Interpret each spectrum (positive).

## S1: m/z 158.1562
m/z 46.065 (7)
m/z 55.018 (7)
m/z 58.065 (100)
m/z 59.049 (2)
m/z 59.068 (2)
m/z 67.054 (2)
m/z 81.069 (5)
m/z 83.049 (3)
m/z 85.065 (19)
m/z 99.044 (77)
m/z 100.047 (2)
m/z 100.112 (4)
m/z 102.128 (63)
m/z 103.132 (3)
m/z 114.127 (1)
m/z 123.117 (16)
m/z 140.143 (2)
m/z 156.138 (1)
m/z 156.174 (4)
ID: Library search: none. No formula scored well. Eluted at 907 s.

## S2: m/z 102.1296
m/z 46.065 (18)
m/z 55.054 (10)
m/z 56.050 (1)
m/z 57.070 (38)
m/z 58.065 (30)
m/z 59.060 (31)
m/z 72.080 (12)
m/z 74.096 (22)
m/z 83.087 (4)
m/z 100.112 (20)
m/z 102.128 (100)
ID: C6H16N+; most likely C6H15N as [M+H]+. No structure assigned. Likely class: Organonitrogen compounds. Estimated probability 0.86. Eluted at 909 s.
Chance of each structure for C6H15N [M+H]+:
  Triethylamine, CCN(CC)CC, p=0.21
  hexylamine, CCCCCCN, p=0.21
  not listed, p=0.58
Peak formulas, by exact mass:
  46.065 C2H8N+
  55.054 C4H7+
  57.070 C4H9+
  58.065 C3H8N+
  72.080 C4H10N+
  74.096 C4H12N+
  102.128 precursor

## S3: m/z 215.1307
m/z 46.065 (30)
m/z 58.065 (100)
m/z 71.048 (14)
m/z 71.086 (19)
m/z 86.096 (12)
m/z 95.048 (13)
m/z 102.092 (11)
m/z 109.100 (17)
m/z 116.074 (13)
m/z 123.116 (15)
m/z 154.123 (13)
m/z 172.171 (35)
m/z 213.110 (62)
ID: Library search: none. No formula scored well. Low-mass fragments fit 86.096 C5H12N+, 71.086 C5H11+, 58.065 C3H8N+, 46.065 C2H8N+. Eluted at 930 s.

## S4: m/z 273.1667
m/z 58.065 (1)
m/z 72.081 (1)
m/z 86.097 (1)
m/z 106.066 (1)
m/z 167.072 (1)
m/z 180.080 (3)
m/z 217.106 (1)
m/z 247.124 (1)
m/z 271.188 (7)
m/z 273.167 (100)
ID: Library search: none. No formula scored well. Low-mass fragments fit 72.081 C4H10N+, 58.065 C3H8N+. Eluted at 938 s.

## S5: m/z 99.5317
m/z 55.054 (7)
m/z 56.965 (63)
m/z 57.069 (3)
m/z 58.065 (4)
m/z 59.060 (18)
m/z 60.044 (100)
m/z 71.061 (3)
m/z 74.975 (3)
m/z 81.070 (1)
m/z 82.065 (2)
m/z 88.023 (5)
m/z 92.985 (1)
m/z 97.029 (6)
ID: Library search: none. No formula scored well. Eluted at 942 s.

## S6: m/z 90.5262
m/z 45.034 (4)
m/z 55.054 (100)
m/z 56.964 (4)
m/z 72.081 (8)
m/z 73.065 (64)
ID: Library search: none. No formula scored well. Eluted at 943 s.

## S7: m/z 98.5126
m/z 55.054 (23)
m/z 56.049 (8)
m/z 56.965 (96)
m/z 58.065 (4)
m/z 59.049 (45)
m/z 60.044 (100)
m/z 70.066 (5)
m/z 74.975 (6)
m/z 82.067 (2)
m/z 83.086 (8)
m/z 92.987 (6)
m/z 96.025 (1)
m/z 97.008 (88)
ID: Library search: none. No formula scored well. Eluted at 948 s.

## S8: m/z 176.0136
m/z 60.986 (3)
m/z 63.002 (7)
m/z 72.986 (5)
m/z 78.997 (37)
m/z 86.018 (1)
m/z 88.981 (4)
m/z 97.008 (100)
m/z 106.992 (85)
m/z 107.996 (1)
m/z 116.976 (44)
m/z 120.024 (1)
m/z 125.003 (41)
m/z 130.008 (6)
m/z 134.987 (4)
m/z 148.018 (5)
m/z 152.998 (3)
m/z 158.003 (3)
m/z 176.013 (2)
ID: Probably not a sample metabolite as such: calcium adduct ion, CaC8H8O2+. Estimated probability 0.65. Eluted at 955 s.

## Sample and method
Sample origin: Taonia atomaria
Acquired on: LCMS-qTOF
Preparation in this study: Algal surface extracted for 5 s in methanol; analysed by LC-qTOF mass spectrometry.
Extract: methanol, 5 s surface dip
Material: algal surface extract
Dataset: Taonia atomaria EMPREINTES project
MassIVE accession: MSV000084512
